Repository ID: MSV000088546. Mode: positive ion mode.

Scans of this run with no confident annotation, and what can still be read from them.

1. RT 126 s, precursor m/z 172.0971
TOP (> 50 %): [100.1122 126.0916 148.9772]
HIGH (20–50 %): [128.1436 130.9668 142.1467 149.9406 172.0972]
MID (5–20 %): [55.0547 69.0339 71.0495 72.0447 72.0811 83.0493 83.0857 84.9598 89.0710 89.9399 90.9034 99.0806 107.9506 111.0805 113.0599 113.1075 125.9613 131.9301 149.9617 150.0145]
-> Likely formula C8H13NO3 ([M+H]+, ion C8H14NO3+).

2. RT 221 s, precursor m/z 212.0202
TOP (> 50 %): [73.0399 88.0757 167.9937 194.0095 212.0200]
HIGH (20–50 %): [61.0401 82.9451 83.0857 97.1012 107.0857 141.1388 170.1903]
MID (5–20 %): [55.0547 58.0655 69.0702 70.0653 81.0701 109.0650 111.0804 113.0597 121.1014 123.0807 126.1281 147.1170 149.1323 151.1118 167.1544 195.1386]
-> Ion formula probably C9H10NOS2+. This spectrum alone may not be enough to confirm it. Some main peaks are unassigned, so the spectrum may be mixed.

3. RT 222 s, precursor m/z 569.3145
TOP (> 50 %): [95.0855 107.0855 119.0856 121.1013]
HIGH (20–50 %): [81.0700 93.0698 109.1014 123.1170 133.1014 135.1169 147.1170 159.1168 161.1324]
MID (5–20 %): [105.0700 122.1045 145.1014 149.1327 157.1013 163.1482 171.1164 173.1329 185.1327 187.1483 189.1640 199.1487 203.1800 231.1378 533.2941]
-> Mass differences fit 2 H2O to 533.2941. Tentative formulas, best first: C30H49O8S+ (score 0.70, explains 100%); C24H50NaO13+ (score 0.27, explains 100%). Assuming C30H49O8S+: assigned ions: 533.2941 C30H45O6S+, 231.1378 C15H19O2+, 203.1800 C15H23+, 199.1487 C15H19+, 189.1640 C14H21+, 187.1483 C14H19+, 185.1327 C14H17+, 173.1329 C13H17+, 171.1164 C13H15+, 163.1482 C12H19+, 161.1324 C12H17+, 159.1168 C12H15+, 157.1013 C12H13+, 149.1327 C11H17+, 147.1170 C11H15+, 145.1014 C11H13+, 135.1169 C10H15+, 133.1014 C10H13+, 123.1170 C9H15+, 121.1013 C9H13+, 119.0856 C9H11+, 109.1014 C8H13+, 107.0855 C8H11+, 105.0700 C8H9+, 95.0855 C7H11+, 93.0698 C7H9+, 81.0700 C6H9+. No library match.

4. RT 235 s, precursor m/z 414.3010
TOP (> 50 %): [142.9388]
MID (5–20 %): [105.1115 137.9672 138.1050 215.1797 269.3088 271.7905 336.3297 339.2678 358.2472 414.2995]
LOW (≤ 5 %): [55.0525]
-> Ion formula C26H40NO3+; adduct and structure open. A better scan would help confirm this. Some main peaks are unassigned, so the spectrum may be mixed.

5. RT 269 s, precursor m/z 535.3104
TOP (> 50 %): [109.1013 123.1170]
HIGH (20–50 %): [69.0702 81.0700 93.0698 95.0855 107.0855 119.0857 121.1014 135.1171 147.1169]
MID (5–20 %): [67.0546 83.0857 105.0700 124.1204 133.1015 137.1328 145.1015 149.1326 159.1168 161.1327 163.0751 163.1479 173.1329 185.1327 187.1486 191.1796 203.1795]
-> Low-mass fragments fit 173.1329 C13H17+, 163.1479 C12H19+, 161.1327 C12H17+, 159.1168 C12H15+, 149.1326 C11H17+, 147.1169 C11H15+, 145.1015 C11H13+, 137.1328 C10H17+, 135.1171 C10H15+, 133.1015 C10H13+, 123.1170 C9H15+, 121.1014 C9H13+, 119.0857 C9H11+, 109.1013 C8H13+, 107.0855 C8H11+, 105.0700 C8H9+, 95.0855 C7H11+, 93.0698 C7H9+, 83.0857 C6H11+, 81.0700 C6H9+, 69.0702 C5H9+, 67.0546 C5H7+. Tentative formulas, best first: C26H47O11+ (score 0.33, explains 100%). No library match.
